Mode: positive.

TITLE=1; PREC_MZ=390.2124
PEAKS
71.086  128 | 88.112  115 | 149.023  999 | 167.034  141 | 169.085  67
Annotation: Fragments with one fitting formula: 88.112 C5H14N+, 71.086 C5H11+. The spectrum may be mixed. Observed at 14.6 min. Energy setting: 30.

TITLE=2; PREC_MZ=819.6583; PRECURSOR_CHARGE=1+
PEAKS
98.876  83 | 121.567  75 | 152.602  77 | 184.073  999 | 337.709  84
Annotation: Likely formula C45H88NO8P ([M+NH4]+, ion C45H92N2O8P+). Class: Glycerophospholipids. Confidence 0.72. Observed at 14.7 min. Energy setting: 30.
Peak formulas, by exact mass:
- m/z 184.073 C5H15NO4P+

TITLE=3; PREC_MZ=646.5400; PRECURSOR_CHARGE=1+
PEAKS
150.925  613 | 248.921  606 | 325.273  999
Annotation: Tentative composition C40H72NO5+. Observed at 14.7 min. Energy setting: 30.

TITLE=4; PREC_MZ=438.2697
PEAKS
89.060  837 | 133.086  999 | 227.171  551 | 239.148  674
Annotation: Tentative composition C20H40NO9+. This scan alone may not settle the call. Confidence 0.71. The spectrum may be mixed. Observed at 14.6 min. Energy setting: 30.
Peak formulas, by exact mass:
- m/z 239.148 C10H23O6+ (C10H17NO3 lost)
- m/z 133.086 C6H13O3+
- m/z 89.060 C4H9O2+

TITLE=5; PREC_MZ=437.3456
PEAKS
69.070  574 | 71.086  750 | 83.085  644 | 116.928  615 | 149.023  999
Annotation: Likely formula C26H42O4 ([M+NH4]+, ion C26H46NO4+). Class: Benzene and substituted derivatives. What was isolated is the M+1 isotope of that ion. Confidence 0.87. Observed at 14.8 min. Energy setting: 30.

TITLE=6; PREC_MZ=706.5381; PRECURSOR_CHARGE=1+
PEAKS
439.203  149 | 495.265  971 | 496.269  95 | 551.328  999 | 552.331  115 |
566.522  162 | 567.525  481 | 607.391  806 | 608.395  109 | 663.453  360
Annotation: Tentative composition C38H77NO8P+. Much of the strong signal is not assigned to this ion. Observed at 14.5 min. Energy setting: 30.

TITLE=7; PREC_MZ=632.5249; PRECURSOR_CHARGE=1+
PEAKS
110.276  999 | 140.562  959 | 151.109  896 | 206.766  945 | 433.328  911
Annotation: Tentative composition C39H70NO5+. This scan alone may not settle the call. Much of the strong signal is not assigned to this ion. Observed at 14.5 min. Energy setting: 30.

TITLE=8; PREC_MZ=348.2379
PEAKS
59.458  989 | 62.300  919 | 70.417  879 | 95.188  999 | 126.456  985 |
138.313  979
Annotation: Tentative composition C17H34NO6+. Another ion of the same compound would help confirm this. Much of the strong signal is not assigned to this ion. The spectrum may be mixed. Observed at 14.8 min. Energy setting: 30.

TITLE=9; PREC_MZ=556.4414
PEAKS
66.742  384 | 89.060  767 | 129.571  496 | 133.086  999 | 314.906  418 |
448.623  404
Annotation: Tentative composition C28H62NO9+. Confidence 0.67. Observed at 14.7 min. Energy setting: 30.
Peak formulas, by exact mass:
- m/z 133.086 C6H13O3+
- m/z 89.060 C4H9O2+
Candidates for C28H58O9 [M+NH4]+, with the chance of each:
- Octaethylene glycol monododecyl ether, CCCCCCCCCCCCOCCOCCOCCOCCOCCOCCOCCOCCO: 0.48
- not listed: 0.52

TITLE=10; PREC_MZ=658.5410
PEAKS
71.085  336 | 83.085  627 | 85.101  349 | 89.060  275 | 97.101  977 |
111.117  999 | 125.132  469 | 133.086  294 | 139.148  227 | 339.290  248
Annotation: Tentative composition C41H72NO5+. This scan alone may not settle the call. Confidence 0.71. The spectrum may be mixed. Observed at 14.9 min. Energy setting: 30.
Peak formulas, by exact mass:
- m/z 339.290 C21H39O3+
- m/z 139.148 C10H19+
- m/z 125.132 C9H17+
- m/z 111.117 C8H15+
- m/z 97.101 C7H13+
- m/z 85.101 C6H13+
- m/z 83.085 C6H11+
- m/z 71.085 C5H11+

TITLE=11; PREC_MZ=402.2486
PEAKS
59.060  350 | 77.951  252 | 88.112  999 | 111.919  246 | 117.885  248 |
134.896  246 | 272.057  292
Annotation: Fragments with one fitting formula: 88.112 C5H14N+, 59.060 C2H7N2+. The spectrum may be mixed. Observed at 14.5 min. Energy setting: 30.

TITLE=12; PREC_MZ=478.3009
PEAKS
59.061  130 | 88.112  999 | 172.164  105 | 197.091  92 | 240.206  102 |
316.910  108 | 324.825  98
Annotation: Fragments with one fitting formula: 88.112 C5H14N+, 59.061 C2H7N2+. The spectrum may be mixed. Observed at 14.5 min. Energy setting: 30.

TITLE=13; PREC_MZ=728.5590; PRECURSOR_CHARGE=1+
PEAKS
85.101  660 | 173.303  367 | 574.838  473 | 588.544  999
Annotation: Tentative composition C41H79NO7P+. Observed at 14.8 min. Energy setting: 30.

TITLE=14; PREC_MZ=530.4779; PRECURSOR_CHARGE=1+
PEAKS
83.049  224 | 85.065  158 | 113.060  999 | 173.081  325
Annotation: Likely formula C31H60O5 ([M+NH4]+, ion C31H64NO5+). Confidence 0.88. Observed at 14.7 min. Energy setting: 30.
Peak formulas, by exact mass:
- m/z 173.081 C8H13O4+
- m/z 113.060 C6H9O2+
- m/z 85.065 C5H9O+
- m/z 83.049 C5H7O+

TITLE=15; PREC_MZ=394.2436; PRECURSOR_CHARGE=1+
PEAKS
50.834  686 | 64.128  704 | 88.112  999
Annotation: Tentative composition C18H36NO8+. Another ion of the same compound would help confirm this. Much of the strong signal is not assigned to this ion. Observed at 14.6 min. Energy setting: 30.

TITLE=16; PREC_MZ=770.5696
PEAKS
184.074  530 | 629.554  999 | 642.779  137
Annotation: Ion formula C43H81NO8P+; adduct and structure open. This scan alone may not settle the call. Observed at 14.7 min. Energy setting: 30.

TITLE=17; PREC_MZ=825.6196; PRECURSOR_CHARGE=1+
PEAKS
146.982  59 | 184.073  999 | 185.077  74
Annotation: Tentative composition C47H87NO8P+. Observed at 14.7 min. Energy setting: 30.

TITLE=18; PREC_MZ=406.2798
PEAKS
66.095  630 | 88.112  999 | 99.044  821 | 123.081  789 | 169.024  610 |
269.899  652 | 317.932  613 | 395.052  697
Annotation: Tentative composition C20H40NO7+. Much of the strong signal is not assigned to this ion. The spectrum may be mixed. Observed at 14.6 min. Energy setting: 30.

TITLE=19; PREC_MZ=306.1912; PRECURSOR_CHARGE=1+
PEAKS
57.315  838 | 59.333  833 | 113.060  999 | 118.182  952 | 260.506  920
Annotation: Tentative composition C14H28NO6+. This scan alone may not settle the call. Much of the strong signal is not assigned to this ion. Observed at 14.5 min. Energy setting: 30.

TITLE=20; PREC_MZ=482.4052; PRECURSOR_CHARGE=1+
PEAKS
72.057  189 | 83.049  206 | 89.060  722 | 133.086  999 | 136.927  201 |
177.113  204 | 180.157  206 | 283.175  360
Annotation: [M+NH4]+ of C25H52O7; a weak lead is CCCCCCCCCCCCCOCCOCCOCCOCCOCCOCCO or something close to it. Class: Organooxygen compounds. Confidence 0.52. The spectrum may be mixed. Observed at 14.6 min. Energy setting: 30.
Peak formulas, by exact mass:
- m/z 283.175 C12H27O7+ (C13H29N lost)
- m/z 83.049 C5H7O+
Candidates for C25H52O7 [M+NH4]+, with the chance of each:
- CCCCCCCCCCCCCOCCOCCOCCOCCOCCOCCO: 0.44
- not listed: 0.56

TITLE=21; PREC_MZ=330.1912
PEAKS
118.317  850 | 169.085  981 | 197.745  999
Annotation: Tentative composition C16H28NO6+. This scan alone may not settle the call. Much of the strong signal is not assigned to this ion. The spectrum may be mixed. Observed at 14.6 min. Energy setting: 30.

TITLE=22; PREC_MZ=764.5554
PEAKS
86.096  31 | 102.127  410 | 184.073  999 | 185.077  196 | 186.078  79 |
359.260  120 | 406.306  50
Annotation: Tentative composition C42H80NNaO7P+. Another ion of the same compound would help confirm this. Confidence 0.68. The spectrum may be mixed. Observed at 14.6 min. Energy setting: 30.
Peak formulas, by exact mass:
- m/z 359.260 C26H33N+•
- m/z 102.127 C6H16N+

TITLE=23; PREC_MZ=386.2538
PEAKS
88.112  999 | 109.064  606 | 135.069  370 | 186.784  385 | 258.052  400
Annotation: Tentative composition C20H36NO6+. This scan alone may not settle the call. Confidence 0.77. The spectrum may be mixed. Observed at 14.6 min. Energy setting: 30.
Peak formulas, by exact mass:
- m/z 109.064 C7H9O+
- m/z 88.112 C5H14N+

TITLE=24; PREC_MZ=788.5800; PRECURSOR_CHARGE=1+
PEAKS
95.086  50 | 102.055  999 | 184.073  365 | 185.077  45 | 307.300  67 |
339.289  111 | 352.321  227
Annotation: Tentative composition C43H83NO9P+. Observed at 14.6 min. Energy setting: 30.
Peak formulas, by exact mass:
- m/z 352.321 C22H42NO2+
- m/z 339.289 C21H39O3+
- m/z 307.300 C21H39O+
- m/z 184.073 C5H15NO4P+
- m/z 102.055 C4H8NO2+
- m/z 95.086 C7H11+

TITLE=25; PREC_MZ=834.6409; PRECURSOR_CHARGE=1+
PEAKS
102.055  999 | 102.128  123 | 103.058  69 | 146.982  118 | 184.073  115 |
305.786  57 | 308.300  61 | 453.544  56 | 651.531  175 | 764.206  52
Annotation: Fragments with one fitting formula: 102.128 C6H16N+, 102.055 C4H8NO2+. Observed at 14.6 min. Energy setting: 30.

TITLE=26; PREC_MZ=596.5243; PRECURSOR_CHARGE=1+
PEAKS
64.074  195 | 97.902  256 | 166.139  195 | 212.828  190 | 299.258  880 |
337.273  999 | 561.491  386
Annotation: Tentative composition C36H70NO5+. This scan alone may not settle the call. Confidence 0.70. Observed at 14.7 min. Energy setting: 30.
Peak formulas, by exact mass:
- m/z 337.273 C21H37O3+
- m/z 299.258 C18H35O3+

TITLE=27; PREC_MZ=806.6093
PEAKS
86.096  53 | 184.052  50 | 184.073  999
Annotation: Tentative composition C47H85NO7P+. Observed at 14.7 min. Energy setting: 30.
Peak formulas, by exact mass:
- m/z 184.073 C5H15NO4P+
- m/z 86.096 C5H12N+

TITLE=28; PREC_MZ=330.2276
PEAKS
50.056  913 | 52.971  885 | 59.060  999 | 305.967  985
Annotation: Tentative composition C17H32NO5+. This scan alone may not settle the call. Much of the strong signal is not assigned to this ion. The spectrum may be mixed. Observed at 14.6 min. Energy setting: 30.

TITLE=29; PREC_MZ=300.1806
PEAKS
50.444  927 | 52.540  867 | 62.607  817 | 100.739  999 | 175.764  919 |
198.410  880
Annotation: Tentative composition C15H26NO5+. This scan alone may not settle the call. Much of the strong signal is not assigned to this ion. Observed at 14.5 min. Energy setting: 30.

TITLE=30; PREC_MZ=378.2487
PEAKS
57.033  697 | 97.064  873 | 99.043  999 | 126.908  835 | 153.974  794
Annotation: Tentative composition C18H36NO7+. This scan alone may not settle the call. Confidence 0.90. The spectrum may be mixed. Observed at 14.5 min. Energy setting: 30.
Peak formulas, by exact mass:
- m/z 99.043 C5H7O2+
- m/z 97.064 C6H9O+
- m/z 57.033 C3H5O+

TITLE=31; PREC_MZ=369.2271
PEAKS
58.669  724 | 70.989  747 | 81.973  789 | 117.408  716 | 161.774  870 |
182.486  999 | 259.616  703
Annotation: Tentative composition C20H33O6+. Another ion of the same compound would help confirm this. Much of the strong signal is not assigned to this ion. Observed at 14.8 min. Energy setting: 30.

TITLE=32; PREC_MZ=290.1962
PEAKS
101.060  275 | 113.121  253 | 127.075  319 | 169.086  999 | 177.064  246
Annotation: Tentative composition C14H28NO5+. This scan alone may not settle the call. The spectrum may be mixed. Observed at 14.6 min. Energy setting: 30.

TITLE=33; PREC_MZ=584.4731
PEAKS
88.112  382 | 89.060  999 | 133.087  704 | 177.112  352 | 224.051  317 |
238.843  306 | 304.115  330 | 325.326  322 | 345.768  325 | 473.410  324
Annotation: Tentative composition C30H66NO9+. Observed at 14.8 min. Energy setting: 30.

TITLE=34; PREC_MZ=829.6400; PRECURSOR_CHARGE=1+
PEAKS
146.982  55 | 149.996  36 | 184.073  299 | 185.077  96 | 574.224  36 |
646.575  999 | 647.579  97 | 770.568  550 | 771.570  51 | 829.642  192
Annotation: Likely formula C44H91N2O8P ([M+Na]+, ion C44H91N2NaO8P+). Confidence 0.92. Observed at 14.6 min. Energy setting: 30.
Peak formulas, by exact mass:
- m/z 829.642 C44H91N2NaO8P+ precursor
- m/z 146.982 C2H5NaO4P+

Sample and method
MS platform: Thermo Orbitrap ID-X Tribrid
Method: positive mode lipidomics, C18
Run type: pooled QC
Sample: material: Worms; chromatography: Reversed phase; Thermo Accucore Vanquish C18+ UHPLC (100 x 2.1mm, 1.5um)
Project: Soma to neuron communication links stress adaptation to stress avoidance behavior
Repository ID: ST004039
